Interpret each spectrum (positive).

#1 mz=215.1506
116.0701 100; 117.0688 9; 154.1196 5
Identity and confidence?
Low-mass fragments fit 116.0701 C5H10NO2+. Ranked ion formulas (unconfirmed): C9H19N4O2+ (score 0.21, explains 56%). Eluted at 0.8 min.

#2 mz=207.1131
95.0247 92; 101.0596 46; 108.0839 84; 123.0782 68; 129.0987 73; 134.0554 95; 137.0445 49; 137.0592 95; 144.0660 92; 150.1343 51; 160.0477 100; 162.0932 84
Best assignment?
Tentative composition C11H15N2O2+. Much of the strong signal is not assigned to this ion. Eluted at 1.2 min.

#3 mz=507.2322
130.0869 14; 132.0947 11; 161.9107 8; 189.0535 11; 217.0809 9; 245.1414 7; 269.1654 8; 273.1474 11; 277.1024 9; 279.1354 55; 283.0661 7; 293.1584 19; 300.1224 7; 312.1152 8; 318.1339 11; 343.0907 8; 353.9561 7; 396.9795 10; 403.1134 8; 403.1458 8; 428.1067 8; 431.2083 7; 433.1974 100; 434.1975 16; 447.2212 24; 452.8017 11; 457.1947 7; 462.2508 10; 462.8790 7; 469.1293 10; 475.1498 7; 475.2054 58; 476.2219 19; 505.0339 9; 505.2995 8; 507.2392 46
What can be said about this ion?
Neutral losses: CH4O to 475.2054. Low-mass fragments fit 130.0869 C6H12NO2+. Eluted at 2.2 min.

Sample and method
Sample origin: Homo sapiens
Acquired on: maXis
Preparation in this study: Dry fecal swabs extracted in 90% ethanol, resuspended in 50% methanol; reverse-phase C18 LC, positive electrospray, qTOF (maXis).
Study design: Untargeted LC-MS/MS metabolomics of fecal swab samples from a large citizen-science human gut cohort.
Material: feces
Clinical group: unhealthy (not otherwise specified)
Extract: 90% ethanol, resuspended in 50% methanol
Study: AmericanGut3K dataset
MassIVE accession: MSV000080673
